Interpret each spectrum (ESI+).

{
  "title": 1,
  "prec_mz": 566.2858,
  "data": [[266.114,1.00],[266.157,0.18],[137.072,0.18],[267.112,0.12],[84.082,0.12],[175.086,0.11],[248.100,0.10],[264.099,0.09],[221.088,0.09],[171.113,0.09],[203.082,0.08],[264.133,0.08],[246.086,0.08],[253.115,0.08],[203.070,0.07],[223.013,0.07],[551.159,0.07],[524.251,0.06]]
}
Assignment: By mass alone: 84.082 C5H10N+. Eluted at 7.0 min.

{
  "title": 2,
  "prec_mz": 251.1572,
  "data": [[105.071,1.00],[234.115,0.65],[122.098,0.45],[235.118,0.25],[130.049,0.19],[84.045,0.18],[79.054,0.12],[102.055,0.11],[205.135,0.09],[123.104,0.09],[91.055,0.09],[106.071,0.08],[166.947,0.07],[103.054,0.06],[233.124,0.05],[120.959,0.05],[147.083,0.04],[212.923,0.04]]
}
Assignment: Formula candidates: C17H19N2+ (score 0.93, explains 49%). The first would be C17H18N2 as [M+H]+. Assuming C17H19N2+: peaks explained: 122.098 C8H12N+, 105.071 C8H9+, 103.054 C8H7+, 91.055 C7H7+, 79.054 C6H7+. Eluted at 7.1 min.

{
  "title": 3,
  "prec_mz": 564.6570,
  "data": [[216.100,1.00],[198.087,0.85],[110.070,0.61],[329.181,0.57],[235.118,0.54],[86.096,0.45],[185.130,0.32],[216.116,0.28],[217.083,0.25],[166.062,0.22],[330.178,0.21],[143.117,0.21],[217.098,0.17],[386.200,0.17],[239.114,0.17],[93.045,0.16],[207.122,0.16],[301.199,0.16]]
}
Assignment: By mass alone: 86.096 C5H12N+. Eluted at 7.1 min.

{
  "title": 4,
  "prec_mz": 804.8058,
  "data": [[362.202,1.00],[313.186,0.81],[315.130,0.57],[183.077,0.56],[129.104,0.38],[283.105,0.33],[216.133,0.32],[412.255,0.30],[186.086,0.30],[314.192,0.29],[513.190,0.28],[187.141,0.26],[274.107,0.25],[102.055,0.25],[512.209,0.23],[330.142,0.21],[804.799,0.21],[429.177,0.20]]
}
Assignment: By mass alone: 129.104 C6H13N2O+, 102.055 C4H8NO2+. Eluted at 7.2 min.

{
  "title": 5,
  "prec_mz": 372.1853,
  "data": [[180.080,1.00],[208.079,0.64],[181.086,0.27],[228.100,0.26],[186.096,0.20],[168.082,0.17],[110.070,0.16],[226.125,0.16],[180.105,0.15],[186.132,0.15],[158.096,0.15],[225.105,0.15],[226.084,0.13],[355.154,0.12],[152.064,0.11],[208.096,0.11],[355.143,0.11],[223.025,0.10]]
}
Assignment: Tentative composition C21H26NO5+. Confidence 0.55. Eluted at 7.3 min.
Assigned peaks: m/z 355.154 C21H23O5+ loss of NH3; m/z 226.125 C15H16NO+ loss of C6H10O4; m/z 208.096 C11H14NO3+ loss of C10H12O2; m/z 181.086 C10H13O3+ loss of C11H13NO2; m/z 180.080 C13H10N+ loss of C8H16O5; m/z 168.082 C12H10N+; m/z 158.096 C11H12N+

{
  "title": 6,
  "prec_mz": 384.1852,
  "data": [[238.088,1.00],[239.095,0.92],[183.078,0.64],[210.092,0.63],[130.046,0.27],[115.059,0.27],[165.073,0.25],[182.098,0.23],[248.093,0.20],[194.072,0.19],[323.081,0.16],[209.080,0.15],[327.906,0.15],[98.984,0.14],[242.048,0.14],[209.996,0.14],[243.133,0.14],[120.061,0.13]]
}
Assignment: Formula candidates: C19H30NO5S+ (score 0.11, explains 82%). Eluted at 7.4 min.

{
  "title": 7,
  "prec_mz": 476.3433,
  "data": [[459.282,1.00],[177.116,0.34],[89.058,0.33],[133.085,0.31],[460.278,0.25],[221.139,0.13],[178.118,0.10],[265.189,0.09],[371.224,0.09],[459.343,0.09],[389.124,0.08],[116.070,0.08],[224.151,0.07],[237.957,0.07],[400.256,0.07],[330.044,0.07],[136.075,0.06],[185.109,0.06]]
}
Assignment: By mass alone: 116.070 C5H10NO2+. Eluted at 7.6 min.

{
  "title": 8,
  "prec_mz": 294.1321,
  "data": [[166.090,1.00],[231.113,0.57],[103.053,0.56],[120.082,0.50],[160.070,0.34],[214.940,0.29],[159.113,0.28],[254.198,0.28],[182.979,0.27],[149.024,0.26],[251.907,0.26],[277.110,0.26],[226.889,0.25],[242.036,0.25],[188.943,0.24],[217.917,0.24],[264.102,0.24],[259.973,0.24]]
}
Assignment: No annotation. Eluted at 7.7 min.

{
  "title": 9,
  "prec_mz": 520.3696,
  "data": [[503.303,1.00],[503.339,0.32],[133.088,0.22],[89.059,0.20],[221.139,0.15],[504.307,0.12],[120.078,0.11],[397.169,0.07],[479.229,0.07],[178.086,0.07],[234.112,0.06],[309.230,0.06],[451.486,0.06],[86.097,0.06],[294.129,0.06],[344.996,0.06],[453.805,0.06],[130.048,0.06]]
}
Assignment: Precursor loses NH3 to 503.339. By mass alone: 89.059 C4H9O2+, 86.097 C5H12N+. Possible markers: 89.059 (polyethylene glycol unit). Eluted at 7.8 min.

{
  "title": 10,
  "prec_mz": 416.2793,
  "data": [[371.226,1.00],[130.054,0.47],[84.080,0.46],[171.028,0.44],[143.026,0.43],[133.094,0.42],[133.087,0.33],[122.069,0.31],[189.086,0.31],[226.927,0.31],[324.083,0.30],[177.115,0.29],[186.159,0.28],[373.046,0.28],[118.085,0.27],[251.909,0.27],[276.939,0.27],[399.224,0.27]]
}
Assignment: By mass alone: 118.085 C5H12NO2+, 84.080 C5H10N+. Possible markers: 84.080 (lysine or pipecolate immonium). Eluted at 7.9 min.

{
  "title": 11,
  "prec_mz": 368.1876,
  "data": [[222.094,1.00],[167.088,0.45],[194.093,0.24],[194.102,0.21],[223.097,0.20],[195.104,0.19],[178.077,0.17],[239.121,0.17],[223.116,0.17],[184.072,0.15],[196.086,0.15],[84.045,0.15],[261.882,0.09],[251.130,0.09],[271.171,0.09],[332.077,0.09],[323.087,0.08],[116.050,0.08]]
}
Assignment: Tentative composition C22H26NO4+. Confidence 0.57. Eluted at 8.3 min.
Structure candidates for C22H25NO4 [M+H]+, most likely first: CC(=O)OCCCCCOC(=O)C(C#N)=C1C=C(c2ccccc2)CCC1 15%; CC(=O)Oc1cccc(C2Nc3ccc(C(C)C)cc3C3OCCOC23)c1 7%; CC(=O)Oc1ccc(C2Nc3ccc(C(C)C)cc3C3OCCOC23)cc1 6%; other 72%
Assigned peaks: m/z 271.171 C18H23O2+ loss of C4H3NO2; m/z 251.130 C14H19O4+ loss of C8H7N; m/z 222.094 C15H12NO+ loss of C7H14O3; m/z 116.050 C8H6N+; m/z 84.045 C4H6NO+

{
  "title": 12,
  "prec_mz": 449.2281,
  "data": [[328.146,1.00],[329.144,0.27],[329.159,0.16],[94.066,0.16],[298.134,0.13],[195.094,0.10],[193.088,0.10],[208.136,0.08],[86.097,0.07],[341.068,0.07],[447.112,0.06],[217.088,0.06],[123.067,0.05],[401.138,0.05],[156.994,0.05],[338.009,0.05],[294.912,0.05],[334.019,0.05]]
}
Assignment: By mass alone: 94.066 C6H8N+, 86.097 C5H12N+. Eluted at 9.3 min.

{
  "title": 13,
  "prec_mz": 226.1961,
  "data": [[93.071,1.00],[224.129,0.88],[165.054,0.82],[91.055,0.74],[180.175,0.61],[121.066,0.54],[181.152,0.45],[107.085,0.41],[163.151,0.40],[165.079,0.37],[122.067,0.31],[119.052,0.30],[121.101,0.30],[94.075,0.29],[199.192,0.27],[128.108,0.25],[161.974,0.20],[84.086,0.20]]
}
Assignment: Not annotated. Eluted at 10.7 min.

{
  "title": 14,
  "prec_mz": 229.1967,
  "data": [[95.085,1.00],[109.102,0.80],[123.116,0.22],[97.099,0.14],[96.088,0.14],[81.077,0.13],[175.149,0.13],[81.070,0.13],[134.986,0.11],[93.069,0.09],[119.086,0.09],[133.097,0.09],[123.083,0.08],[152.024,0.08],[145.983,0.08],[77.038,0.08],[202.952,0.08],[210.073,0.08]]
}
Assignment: Tentative composition C17H25+. This spectrum alone may not be enough to confirm it. Confidence 0.67. Eluted at 11.7 min.
Assigned peaks: m/z 175.149 C13H19+ loss of C4H6; m/z 123.116 C9H15+ loss of C8H10; m/z 119.086 C9H11+ loss of C8H14; m/z 109.102 C8H13+ loss of C9H12; m/z 97.099 C7H13+ loss of C10H12; m/z 95.085 C7H11+ loss of C10H14; m/z 93.069 C7H9+ loss of C10H16; m/z 81.070 C6H9+ loss of C11H16; m/z 77.038 C6H5+ loss of C11H20

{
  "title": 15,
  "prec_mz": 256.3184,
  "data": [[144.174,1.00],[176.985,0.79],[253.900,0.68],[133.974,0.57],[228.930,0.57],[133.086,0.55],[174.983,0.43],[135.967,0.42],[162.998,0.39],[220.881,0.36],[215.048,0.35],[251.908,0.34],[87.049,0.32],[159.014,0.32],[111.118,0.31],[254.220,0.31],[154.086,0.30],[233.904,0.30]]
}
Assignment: Unassigned. Eluted at 12.4 min.
